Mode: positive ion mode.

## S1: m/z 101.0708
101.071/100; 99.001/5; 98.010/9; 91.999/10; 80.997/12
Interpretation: Best ion formula, uncertain: C4H9N2O+. Retention 13.1 min.

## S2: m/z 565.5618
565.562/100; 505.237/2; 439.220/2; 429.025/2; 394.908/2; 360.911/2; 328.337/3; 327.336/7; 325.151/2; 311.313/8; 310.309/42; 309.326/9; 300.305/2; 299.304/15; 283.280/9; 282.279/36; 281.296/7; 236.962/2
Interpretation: [M+H]+ of C36H72N2O2; probably N-[2-(hexadecanoylamino)ethyl]octadecanamide, CCCCCCCCCCCCCCCCCC(=O)NCCNC(=O)CCCCCCCCCCCCCCC or a near isomer. Retention 13.1 min.
Fragment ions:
  281.296 C18H37N2+
  282.279 C18H36NO+
  299.304 C18H39N2O+
  309.326 C20H41N2+
  310.309 C20H40NO+
  327.336 C20H43N2O+
  565.562 C36H73N2O2+ precursor
Candidates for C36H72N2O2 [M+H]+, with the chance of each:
  N-[2-(hexadecanoylamino)ethyl]octadecanamide, CCCCCCCCCCCCCCCCCC(=O)NCCNC(=O)CCCCCCCCCCCCCCC (71%)
  not listed (29%)

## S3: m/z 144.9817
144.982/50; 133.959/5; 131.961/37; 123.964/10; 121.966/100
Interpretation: Likely inorganic or metal-containing ion. Retention 13.1 min.

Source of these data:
Source: Citrus sinensis
Acquired on: maXis 4G
Sample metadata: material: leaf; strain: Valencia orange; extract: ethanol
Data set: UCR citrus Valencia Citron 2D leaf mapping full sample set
